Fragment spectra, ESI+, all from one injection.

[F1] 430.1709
[Mz 53.0396, abundance 22; Mz 55.0186, abundance 39; Mz 57.0343, abundance 20; Mz 69.0342, abundance 106, label C4H5O+; Mz 71.0500, abundance 16; Mz 73.0290, abundance 48, label C3H5O2+; Mz 78.1046, abundance 15; Mz 81.0339, abundance 79, label C5H5O+; Mz 85.0288, abundance 780, label C4H5O2+; Mz 87.0082, abundance 95, label C3H3O3+; Mz 87.0440, abundance 19; Mz 97.0287, abundance 296, label C5H5O2+; Mz 99.0443, abundance 132, label C5H7O2+; Mz 103.0393, abundance 22; Mz 105.0184, abundance 398, label C3H5O4+; Mz 108.0444, abundance 85; Mz 109.0286, abundance 306, label C6H5O2+; Mz 126.0551, abundance 63; Mz 127.0389, abundance 1000, label C6H7O3+; Mz 129.0188, abundance 36; Mz 137.0592, abundance 31; Mz 145.0494, abundance 509, label C6H9O4+; Mz 147.0291, abundance 78, label C5H7O5+; Mz 159.0285, abundance 340, label C6H7O5+; Mz 165.0908, abundance 27; Mz 177.0397, abundance 21; Mz 189.0393, abundance 23; Mz 189.0907, abundance 46, label C12H13O2+; Mz 213.0394, abundance 50, label C9H9O6+; Mz 230.0659, abundance 40, label C9H12NO6+; Mz 231.0496, abundance 226, label C9H11O7+; Mz 248.0763, abundance 54, label C9H14NO7+; Mz 299.8341, abundance 18; Mz 356.1592, abundance 40]
Assignment: Tentatively C=CCc1ccc(OC2OC(COC(=O)CC(=O)O)C(O)C(O)C2O)c(OC)c1 or a related isomer (C19H24O10, [M+NH4]+). RT 328 s.
Structure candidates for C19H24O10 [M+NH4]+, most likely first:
C=CCc1ccc(OC2OC(COC(=O)CC(=O)O)C(O)C(O)C2O)c(OC)c1: 0.26
none of these: 0.74

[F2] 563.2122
[Mz 87.0079, abundance 19; Mz 95.0496, abundance 16; Mz 97.0287, abundance 202, label C5H5O2+; Mz 105.0185, abundance 46, label C3H5O4+; Mz 105.0700, abundance 84, label C8H9+; Mz 179.1063, abundance 92, label C11H15O2+; Mz 181.1010, abundance 20; Mz 201.0392, abundance 103, label C8H9O6+; Mz 207.1009, abundance 46, label C12H15O3+; Mz 229.1221, abundance 24; Mz 235.0959, abundance 19; Mz 239.1064, abundance 116, label C16H15O2+; Mz 241.1224, abundance 44, label C16H17O2+; Mz 255.1006, abundance 35; Mz 257.1168, abundance 123, label C16H17O3+; Mz 259.0953, abundance 67; Mz 267.0999, abundance 29; Mz 271.1695, abundance 44, label C18H23O2+; Mz 273.1116, abundance 18; Mz 277.1064, abundance 626, label C15H17O5+; Mz 281.1535, abundance 158, label C19H21O2+; Mz 283.1320, abundance 19; Mz 285.1120, abundance 40, label C17H17O4+; Mz 285.1470, abundance 30; Mz 297.1489, abundance 103, label C19H21O3+; Mz 299.1635, abundance 302, label C19H23O3+; Mz 309.1480, abundance 61, label C20H21O3+; Mz 315.1595, abundance 83, label C19H23O4+; Mz 317.1754, abundance 18; Mz 327.1581, abundance 404; Mz 332.1479, abundance 16; Mz 345.1689, abundance 1000]
Assignment: C28H35O12+; most likely C28H34O12 as [M+H]+. No structure assigned. RT 317 s.

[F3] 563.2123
[Mz 85.0290, abundance 11; Mz 87.0079, abundance 28; Mz 97.0287, abundance 186, label C5H5O2+; Mz 105.0187, abundance 49, label C3H5O4+; Mz 105.0702, abundance 77, label C8H9+; Mz 137.0596, abundance 29; Mz 179.1057, abundance 59; Mz 201.0390, abundance 114, label C8H9O6+; Mz 207.0827, abundance 16; Mz 207.1003, abundance 43; Mz 209.0955, abundance 18; Mz 229.1220, abundance 22; Mz 239.1064, abundance 96, label C16H15O2+; Mz 241.1221, abundance 36; Mz 255.1015, abundance 36; Mz 257.1168, abundance 111, label C16H17O3+; Mz 259.0963, abundance 48, label C15H15O4+; Mz 267.1006, abundance 25; Mz 269.1537, abundance 10; Mz 271.1669, abundance 20; Mz 273.1106, abundance 14; Mz 277.1066, abundance 578, label C15H17O5+; Mz 281.1533, abundance 133, label C19H21O2+; Mz 285.1116, abundance 26; Mz 285.1464, abundance 22; Mz 297.1479, abundance 92, label C19H21O3+; Mz 299.1636, abundance 234, label C19H23O3+; Mz 309.1501, abundance 60; Mz 315.1589, abundance 89, label C19H23O4+; Mz 317.1723, abundance 15; Mz 327.1587, abundance 323, label C20H23O4+; Mz 345.1692, abundance 1000, label C20H25O5+; Mz 375.1610, abundance 12]
Assignment: C28H35O12+; most likely C28H34O12 as [M+H]+. No structure assigned. RT 318 s.

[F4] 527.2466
[Mz 85.9797, abundance 6; Mz 245.0625, abundance 17, label C8H14NaO7+; Mz 261.1821, abundance 20, label C15H26NaO2+; Mz 271.0431, abundance 11; Mz 279.1920, abundance 78; Mz 289.0528, abundance 74, label C9H14NaO9+; Mz 405.4839, abundance 6; Mz 423.2340, abundance 20; Mz 428.1655, abundance 7; Mz 441.2448, abundance 79; Mz 465.2452, abundance 110, label C23H38NaO8+ (loss of CH2O3); Mz 483.2556, abundance 374, label C23H40NaO9+ (loss of CO2); Mz 509.2352, abundance 293, label C24H38NaO10+ (loss of H2O); Mz 527.2454, abundance 1000, label C24H40NaO11+ (precursor)]
Assignment: C24H40NaO11+; most likely C24H40O11 as [M+Na]+. No structure assigned. RT 328 s.

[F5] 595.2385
[Mz 85.0287, abundance 36; Mz 85.0652, abundance 18; Mz 105.0185, abundance 11; Mz 109.0286, abundance 19; Mz 127.0392, abundance 38; Mz 145.0494, abundance 11; Mz 159.0288, abundance 11; Mz 179.1060, abundance 56, label C11H15O2+; Mz 203.0697, abundance 11; Mz 209.0961, abundance 20; Mz 227.1060, abundance 14; Mz 231.1380, abundance 22; Mz 241.1218, abundance 156, label C16H17O2+; Mz 243.1381, abundance 10; Mz 244.1083, abundance 18; Mz 251.1428, abundance 52, label C18H19O+; Mz 259.1326, abundance 179, label C16H19O3+; Mz 269.1168, abundance 37; Mz 269.1513, abundance 15; Mz 271.1309, abundance 10; Mz 273.1833, abundance 44; Mz 283.1687, abundance 201, label C19H23O2+; Mz 287.1273, abundance 119, label C17H19O4+; Mz 287.1626, abundance 21; Mz 299.1645, abundance 38; Mz 301.1793, abundance 224, label C19H25O3+; Mz 311.1635, abundance 65, label C20H23O3+; Mz 313.0696, abundance 17; Mz 329.1337, abundance 11; Mz 329.1741, abundance 386, label C20H25O4+; Mz 347.1847, abundance 1000, label C20H27O5+]
Assignment: C29H39O13+; most likely C29H38O13 as [M+H]+. No structure assigned. Likely class: Prenol lipids. RT 319 s.

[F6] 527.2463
[Mz 62.8868, abundance 12; Mz 245.0627, abundance 29, label C8H14NaO7+; Mz 279.1925, abundance 49, label C15H28NaO3+; Mz 289.0523, abundance 63, label C9H14NaO9+; Mz 337.0567, abundance 38; Mz 337.0941, abundance 32; Mz 358.3636, abundance 15; Mz 385.7549, abundance 15; Mz 423.2350, abundance 18, label C21H36NaO7+; Mz 441.2445, abundance 85; Mz 465.2465, abundance 86, label C23H38NaO8+ (loss of CH2O3); Mz 483.2556, abundance 375, label C23H40NaO9+ (loss of CO2); Mz 509.2351, abundance 277, label C24H38NaO10+ (loss of H2O); Mz 527.2458, abundance 1000, label C24H40NaO11+ (precursor)]
Assignment: C24H40NaO11+; most likely C24H40O11 as [M+Na]+. No structure assigned. RT 329 s.

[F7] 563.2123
[Mz 87.0084, abundance 24; Mz 95.9615, abundance 26; Mz 97.0287, abundance 223, label C5H5O2+; Mz 105.0188, abundance 37; Mz 105.0699, abundance 72, label C8H9+; Mz 179.1069, abundance 40; Mz 201.0387, abundance 133, label C8H9O6+; Mz 207.1023, abundance 44, label C12H15O3+; Mz 239.1063, abundance 84, label C16H15O2+; Mz 255.1006, abundance 34; Mz 257.1165, abundance 109; Mz 259.0941, abundance 46; Mz 267.1012, abundance 31; Mz 271.1697, abundance 54, label C18H23O2+; Mz 277.1065, abundance 507, label C15H17O5+; Mz 281.1533, abundance 170, label C19H21O2+; Mz 285.1133, abundance 51, label C17H17O4+; Mz 285.1471, abundance 48; Mz 297.1480, abundance 111, label C19H21O3+; Mz 299.1634, abundance 226; Mz 315.1588, abundance 91, label C19H23O4+; Mz 327.1588, abundance 285, label C20H23O4+; Mz 337.0538, abundance 69; Mz 337.0913, abundance 48, label C16H17O8+; Mz 337.1695, abundance 33; Mz 345.1689, abundance 1000; Mz 388.8338, abundance 31; Mz 475.2458, abundance 33; Mz 510.4216, abundance 31]
Assignment: C28H35O12+; most likely C28H34O12 as [M+H]+. No structure assigned. RT 328 s.

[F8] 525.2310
[Mz 88.0564, abundance 13; Mz 191.9785, abundance 16; Mz 259.1677, abundance 18, label C15H24NaO2+; Mz 277.1759, abundance 34; Mz 439.2297, abundance 23, label C21H36NaO8+ (loss of C3H2O3); Mz 463.2304, abundance 36, label C23H36NaO8+ (loss of CH2O3); Mz 481.2403, abundance 249, label C23H38NaO9+ (loss of CO2); Mz 507.2192, abundance 138, label C24H36NaO10+ (loss of H2O); Mz 525.2290, abundance 1000, label C24H38NaO11+ (precursor)]
Assignment: C24H38NaO11+; most likely C24H38O11 as [M+Na]+. No structure assigned. RT 327 s.

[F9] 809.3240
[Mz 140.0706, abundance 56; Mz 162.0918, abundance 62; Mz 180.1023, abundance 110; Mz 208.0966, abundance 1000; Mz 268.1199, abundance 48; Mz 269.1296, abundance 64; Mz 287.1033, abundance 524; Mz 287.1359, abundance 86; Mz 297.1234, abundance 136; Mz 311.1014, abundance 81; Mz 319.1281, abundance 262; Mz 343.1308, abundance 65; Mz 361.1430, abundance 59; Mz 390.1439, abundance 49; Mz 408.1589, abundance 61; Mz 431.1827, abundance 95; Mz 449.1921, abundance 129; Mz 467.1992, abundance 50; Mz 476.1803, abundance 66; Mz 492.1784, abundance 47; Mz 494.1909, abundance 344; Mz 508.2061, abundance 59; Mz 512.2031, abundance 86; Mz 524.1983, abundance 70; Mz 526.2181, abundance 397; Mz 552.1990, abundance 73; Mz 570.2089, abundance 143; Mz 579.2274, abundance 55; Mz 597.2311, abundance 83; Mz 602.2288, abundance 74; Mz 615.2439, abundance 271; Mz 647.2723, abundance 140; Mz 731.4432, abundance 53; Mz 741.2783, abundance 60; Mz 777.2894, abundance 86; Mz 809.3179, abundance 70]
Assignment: Precursor loses C6H10O5 to 647.2723. By mass alone: 140.0706 C7H10NO2+. RT 318 s.

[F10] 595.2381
[Mz 85.0290, abundance 40, label C4H5O2+; Mz 85.0652, abundance 13; Mz 105.0182, abundance 21; Mz 127.0390, abundance 31; Mz 145.0491, abundance 19; Mz 159.0291, abundance 18; Mz 179.1065, abundance 57, label C11H15O2+; Mz 203.0695, abundance 12; Mz 209.0961, abundance 29; Mz 227.1073, abundance 17; Mz 231.0508, abundance 14; Mz 231.1379, abundance 17; Mz 241.1219, abundance 146, label C16H17O2+; Mz 251.1420, abundance 59; Mz 259.1326, abundance 186, label C16H19O3+; Mz 269.1158, abundance 28; Mz 269.1553, abundance 13; Mz 273.1847, abundance 34; Mz 283.1686, abundance 210, label C19H23O2+; Mz 283.1979, abundance 19; Mz 287.1276, abundance 112, label C17H19O4+; Mz 287.1625, abundance 24; Mz 299.1629, abundance 24; Mz 301.1794, abundance 273, label C19H25O3+; Mz 311.1630, abundance 80; Mz 317.1717, abundance 11; Mz 329.1743, abundance 395, label C20H25O4+; Mz 347.1848, abundance 1000, label C20H27O5+; Mz 425.9877, abundance 11; Mz 571.7367, abundance 12]
Assignment: C29H39O13+; most likely C29H38O13 as [M+H]+. No structure assigned. Likely class: Prenol lipids. RT 322 s.

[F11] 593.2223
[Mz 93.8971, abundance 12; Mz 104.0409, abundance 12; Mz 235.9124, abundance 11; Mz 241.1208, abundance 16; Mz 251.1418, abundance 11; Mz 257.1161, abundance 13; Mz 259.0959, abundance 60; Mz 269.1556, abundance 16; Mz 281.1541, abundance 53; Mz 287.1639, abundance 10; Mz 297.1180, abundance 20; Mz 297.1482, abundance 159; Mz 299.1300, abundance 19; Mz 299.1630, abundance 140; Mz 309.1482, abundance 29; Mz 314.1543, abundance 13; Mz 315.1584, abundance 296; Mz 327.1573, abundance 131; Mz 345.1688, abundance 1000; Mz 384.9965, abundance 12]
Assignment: C29H37O13+; most likely C29H36O13 as [M+H]+. No structure assigned. RT 314 s.

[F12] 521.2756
[Mz 57.0193, abundance 19; Mz 68.0166, abundance 20; Mz 70.0657, abundance 48, label C4H8N+; Mz 83.0224, abundance 20; Mz 109.0763, abundance 46, label C6H9N2+; Mz 137.0707, abundance 98, label C7H9N2O+; Mz 139.1590, abundance 21; Mz 161.0234, abundance 23; Mz 166.8602, abundance 24; Mz 181.1328, abundance 25; Mz 193.1336, abundance 42, label C11H17N2O+; Mz 222.1608, abundance 30; Mz 250.1543, abundance 1000, label C13H20N3O2+; Mz 271.0597, abundance 34; Mz 272.0631, abundance 47; Mz 273.0649, abundance 61; Mz 310.1911, abundance 45, label C19H24N3O+; Mz 312.2064, abundance 147, label C19H26N3O+; Mz 338.1858, abundance 141, label C20H24N3O2+; Mz 358.8989, abundance 25; Mz 415.2329, abundance 278; Mz 487.2232, abundance 23; Mz 503.2644, abundance 122, label C29H35N4O4+ (loss of H2O); Mz 521.2749, abundance 775, label C29H37N4O5+ (precursor)]
Assignment: Ion formula probably C29H37N4O5+. A better scan would help confirm this. RT 316 s.

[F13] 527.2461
[Mz 53.0385, abundance 18; Mz 245.0650, abundance 36, label C10H13O7+; Mz 261.1835, abundance 29, label C15H26NaO2+; Mz 279.1935, abundance 61, label C15H28NaO3+; Mz 289.0513, abundance 146; Mz 343.3112, abundance 25; Mz 441.2474, abundance 66, label C21H38NaO8+ (loss of C3H2O3); Mz 465.2453, abundance 36, label C23H38NaO8+ (loss of CH2O3); Mz 476.1714, abundance 25; Mz 483.2555, abundance 558, label C23H40NaO9+ (loss of CO2); Mz 509.2326, abundance 51; Mz 527.2454, abundance 1000, label C24H40NaO11+ (precursor)]
Assignment: C24H40NaO11+; most likely C24H40O11 as [M+Na]+. No structure assigned. RT 322 s.

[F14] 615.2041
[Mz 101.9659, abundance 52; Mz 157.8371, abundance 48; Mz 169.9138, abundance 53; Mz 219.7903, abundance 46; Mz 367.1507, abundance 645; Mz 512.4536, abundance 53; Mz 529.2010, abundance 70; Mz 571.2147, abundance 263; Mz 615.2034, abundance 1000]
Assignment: Ion formula probably C29H36NaO13+. RT 314 s.

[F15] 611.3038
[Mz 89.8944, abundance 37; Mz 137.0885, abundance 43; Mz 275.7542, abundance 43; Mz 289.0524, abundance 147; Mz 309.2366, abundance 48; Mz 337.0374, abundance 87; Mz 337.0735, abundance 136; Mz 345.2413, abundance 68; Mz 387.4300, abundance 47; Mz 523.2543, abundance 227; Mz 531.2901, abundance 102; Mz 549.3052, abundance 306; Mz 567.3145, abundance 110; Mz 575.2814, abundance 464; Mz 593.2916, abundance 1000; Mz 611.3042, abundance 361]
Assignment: C29H48NaO12+; most likely C29H48O12 as [M+Na]+. No structure assigned. RT 329 s.

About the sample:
Species: Thunbergia battiscombei
Acquired on: Orbitrap Fusion
This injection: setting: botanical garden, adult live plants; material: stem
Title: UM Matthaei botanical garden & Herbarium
